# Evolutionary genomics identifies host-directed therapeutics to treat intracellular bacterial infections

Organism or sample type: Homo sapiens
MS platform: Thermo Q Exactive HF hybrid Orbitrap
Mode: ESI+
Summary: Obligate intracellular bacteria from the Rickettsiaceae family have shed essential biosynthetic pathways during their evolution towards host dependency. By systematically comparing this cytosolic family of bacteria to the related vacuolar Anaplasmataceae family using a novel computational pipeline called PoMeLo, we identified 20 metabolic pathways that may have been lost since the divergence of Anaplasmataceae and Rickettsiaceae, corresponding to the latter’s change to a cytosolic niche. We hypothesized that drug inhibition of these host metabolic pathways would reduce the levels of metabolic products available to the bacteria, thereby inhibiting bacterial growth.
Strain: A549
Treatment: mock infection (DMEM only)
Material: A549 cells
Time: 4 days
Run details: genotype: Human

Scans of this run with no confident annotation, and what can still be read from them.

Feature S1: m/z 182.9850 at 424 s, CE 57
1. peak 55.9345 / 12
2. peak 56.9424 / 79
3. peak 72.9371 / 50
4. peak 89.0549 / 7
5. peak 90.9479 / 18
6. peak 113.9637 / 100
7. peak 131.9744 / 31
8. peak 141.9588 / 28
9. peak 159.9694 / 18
Reads as inorganic or metal-containing ion.

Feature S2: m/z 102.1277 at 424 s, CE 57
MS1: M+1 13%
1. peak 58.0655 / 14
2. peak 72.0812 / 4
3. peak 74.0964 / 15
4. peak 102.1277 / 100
Likely Triethylamine, CCN(CC)CC (C6H15N, [M+H]+). Class: Organonitrogen compounds.
Chance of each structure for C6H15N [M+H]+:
- Triethylamine, CCN(CC)CC, p=77%
- other, p=23%

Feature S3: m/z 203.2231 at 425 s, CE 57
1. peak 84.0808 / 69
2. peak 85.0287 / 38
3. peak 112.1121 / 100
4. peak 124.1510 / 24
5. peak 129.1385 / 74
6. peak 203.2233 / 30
Main product ions: 129.1385 C7H17N2+, 84.0808 C5H10N+. Likely Spermine, NCCCNCCCCNCCCN (C10H26N4, [M+H]+).

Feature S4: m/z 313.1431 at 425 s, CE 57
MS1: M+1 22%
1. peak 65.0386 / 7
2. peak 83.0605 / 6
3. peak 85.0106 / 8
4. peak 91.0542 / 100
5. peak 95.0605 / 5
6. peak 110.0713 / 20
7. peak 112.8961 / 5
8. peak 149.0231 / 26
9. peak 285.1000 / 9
Tentatively Benzyl butyl phthalate, CCCCOC(=O)c1ccccc1C(=O)OCc1ccccc1 or a related isomer (C19H20O4, [M+H]+). Class: Benzene and substituted derivatives. This scan alone may not settle the call.
Chance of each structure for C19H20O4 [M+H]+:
- Benzyl butyl phthalate, CCCCOC(=O)c1ccccc1C(=O)OCc1ccccc1, p=30%
- Neopentyl glycol dibenzoate, CC(C)(COC(=O)c1ccccc1)COC(=O)c1ccccc1, p=11%
- other, p=59%

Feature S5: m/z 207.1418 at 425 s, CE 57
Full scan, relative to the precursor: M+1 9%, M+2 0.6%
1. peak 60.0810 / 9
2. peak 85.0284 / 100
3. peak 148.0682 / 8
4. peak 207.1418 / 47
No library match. Ranked ion formulas (unconfirmed): C10H23O2S+ 0.18.

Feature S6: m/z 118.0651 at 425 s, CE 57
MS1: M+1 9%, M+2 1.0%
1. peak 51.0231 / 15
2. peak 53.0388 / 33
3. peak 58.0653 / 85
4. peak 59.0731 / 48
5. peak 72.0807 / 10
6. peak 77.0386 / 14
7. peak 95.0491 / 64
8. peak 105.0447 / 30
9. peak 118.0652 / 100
Peaks explained: 77.0386 C6H5+, 53.0388 C4H5+, 51.0231 C4H3+. The ion is C8H8N+.

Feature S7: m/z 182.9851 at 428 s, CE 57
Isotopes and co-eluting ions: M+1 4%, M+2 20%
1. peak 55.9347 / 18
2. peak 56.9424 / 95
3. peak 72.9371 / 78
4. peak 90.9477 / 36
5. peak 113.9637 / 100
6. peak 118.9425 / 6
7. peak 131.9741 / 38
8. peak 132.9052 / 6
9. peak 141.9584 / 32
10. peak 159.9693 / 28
Reads as inorganic or metal-containing ion.

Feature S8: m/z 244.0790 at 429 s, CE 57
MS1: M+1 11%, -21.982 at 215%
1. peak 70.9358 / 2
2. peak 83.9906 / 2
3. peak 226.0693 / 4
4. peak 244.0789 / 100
Likely formula C8H15NO6 ([M+Na]+, ion C8H15NNaO6+). This scan alone may not settle the call.
Chance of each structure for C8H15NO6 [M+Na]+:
- N-acetylglucosamine, CC(=O)NC1C(O)OC(CO)C(O)C1O, p=22%
- other, p=78%
